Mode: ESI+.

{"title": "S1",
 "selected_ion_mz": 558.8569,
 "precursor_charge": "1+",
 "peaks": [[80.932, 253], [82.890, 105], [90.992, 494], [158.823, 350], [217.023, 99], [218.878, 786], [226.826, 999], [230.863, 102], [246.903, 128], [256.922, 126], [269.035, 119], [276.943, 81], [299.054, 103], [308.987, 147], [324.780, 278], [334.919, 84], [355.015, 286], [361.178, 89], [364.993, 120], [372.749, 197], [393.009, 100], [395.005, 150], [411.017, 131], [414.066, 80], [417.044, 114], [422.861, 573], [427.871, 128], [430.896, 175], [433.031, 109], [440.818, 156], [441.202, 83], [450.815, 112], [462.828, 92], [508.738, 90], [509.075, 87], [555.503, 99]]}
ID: Likely inorganic or metal-containing ion. Confidence 0.65. RT 5.6 min.

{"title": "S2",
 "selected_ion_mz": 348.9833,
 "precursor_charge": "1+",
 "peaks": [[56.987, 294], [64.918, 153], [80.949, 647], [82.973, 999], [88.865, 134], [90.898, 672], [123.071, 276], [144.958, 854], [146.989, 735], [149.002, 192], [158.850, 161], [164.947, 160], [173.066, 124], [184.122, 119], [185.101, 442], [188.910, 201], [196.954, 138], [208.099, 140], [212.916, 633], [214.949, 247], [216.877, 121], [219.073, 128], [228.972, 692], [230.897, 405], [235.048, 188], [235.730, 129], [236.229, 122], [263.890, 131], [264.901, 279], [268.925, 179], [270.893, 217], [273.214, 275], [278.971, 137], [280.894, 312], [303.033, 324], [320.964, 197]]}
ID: Likely inorganic or metal-containing ion. Confidence 0.65. RT 5.6 min.

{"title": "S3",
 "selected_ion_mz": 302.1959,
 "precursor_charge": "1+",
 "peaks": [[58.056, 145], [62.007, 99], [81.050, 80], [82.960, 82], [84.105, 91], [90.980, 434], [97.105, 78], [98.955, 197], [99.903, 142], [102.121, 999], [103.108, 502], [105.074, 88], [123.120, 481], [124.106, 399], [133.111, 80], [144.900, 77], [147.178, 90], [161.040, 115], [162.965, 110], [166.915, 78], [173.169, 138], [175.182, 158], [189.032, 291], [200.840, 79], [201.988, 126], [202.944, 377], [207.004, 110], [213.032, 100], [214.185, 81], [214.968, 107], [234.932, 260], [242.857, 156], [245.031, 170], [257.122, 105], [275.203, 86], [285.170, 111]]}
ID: Ion formula probably C15H28NO5+. Much of the strong signal is not assigned to this ion. RT 5.6 min.

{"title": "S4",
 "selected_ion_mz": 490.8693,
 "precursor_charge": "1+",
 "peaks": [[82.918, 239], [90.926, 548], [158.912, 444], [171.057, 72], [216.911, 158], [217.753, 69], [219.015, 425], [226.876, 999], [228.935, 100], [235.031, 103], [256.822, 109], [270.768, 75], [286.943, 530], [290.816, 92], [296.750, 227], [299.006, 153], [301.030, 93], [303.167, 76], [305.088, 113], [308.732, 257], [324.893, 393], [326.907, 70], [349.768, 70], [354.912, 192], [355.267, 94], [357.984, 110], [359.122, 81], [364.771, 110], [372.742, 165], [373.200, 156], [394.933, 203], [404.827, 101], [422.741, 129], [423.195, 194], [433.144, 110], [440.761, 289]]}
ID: Likely inorganic or metal-containing ion. Confidence 0.65. RT 5.6 min.

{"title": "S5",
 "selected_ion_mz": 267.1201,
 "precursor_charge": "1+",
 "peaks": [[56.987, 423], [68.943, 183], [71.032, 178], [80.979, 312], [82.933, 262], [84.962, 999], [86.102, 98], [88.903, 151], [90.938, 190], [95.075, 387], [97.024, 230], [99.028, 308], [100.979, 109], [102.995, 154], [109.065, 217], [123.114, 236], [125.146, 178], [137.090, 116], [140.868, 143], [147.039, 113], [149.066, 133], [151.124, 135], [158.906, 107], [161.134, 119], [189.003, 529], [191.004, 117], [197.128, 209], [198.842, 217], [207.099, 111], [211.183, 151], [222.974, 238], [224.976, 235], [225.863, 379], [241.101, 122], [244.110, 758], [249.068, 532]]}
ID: Mass differences fit C2H4O2 to 207.099. RT 5.5 min.

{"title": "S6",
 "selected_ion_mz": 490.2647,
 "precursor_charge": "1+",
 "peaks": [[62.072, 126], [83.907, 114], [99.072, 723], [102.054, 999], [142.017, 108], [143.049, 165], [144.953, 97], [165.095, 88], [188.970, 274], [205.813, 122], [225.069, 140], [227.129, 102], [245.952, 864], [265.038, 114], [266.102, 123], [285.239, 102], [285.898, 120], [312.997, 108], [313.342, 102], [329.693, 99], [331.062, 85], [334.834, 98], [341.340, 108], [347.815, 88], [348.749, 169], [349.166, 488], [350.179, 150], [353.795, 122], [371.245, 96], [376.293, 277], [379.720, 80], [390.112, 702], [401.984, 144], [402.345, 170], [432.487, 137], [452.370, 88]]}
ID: Ion formula probably C23H40NO10+. RT 5.6 min.

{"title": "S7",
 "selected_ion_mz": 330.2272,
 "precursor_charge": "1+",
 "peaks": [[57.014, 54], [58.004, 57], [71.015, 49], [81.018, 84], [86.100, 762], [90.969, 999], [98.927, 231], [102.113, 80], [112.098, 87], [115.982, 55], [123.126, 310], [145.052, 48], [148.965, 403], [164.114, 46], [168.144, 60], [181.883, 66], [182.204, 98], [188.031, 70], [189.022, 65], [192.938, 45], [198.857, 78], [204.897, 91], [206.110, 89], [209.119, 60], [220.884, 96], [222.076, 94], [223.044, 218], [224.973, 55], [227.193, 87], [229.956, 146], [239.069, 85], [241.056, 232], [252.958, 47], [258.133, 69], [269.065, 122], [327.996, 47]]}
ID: Ion formula probably C17H32NO5+. This scan alone may not settle the call. Much of the strong signal is not assigned to this ion. RT 5.5 min.

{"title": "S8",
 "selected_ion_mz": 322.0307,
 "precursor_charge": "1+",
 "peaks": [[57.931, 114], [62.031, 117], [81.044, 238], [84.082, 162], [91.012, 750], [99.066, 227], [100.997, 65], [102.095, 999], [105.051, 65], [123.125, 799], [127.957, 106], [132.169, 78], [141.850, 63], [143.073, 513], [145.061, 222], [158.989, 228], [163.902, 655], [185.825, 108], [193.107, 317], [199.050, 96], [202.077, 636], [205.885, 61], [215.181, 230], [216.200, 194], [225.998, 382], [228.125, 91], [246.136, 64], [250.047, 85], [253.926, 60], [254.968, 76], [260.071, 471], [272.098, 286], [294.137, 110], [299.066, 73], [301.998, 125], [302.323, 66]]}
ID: Not annotated. RT 5.6 min.

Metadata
Species: Homo sapiens
Instrument: Orbitrap Eclipse
Run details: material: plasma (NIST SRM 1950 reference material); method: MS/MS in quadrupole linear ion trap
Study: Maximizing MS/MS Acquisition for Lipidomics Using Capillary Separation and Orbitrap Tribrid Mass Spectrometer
Keywords: lipidomics, nanoLC, tribrid instrument
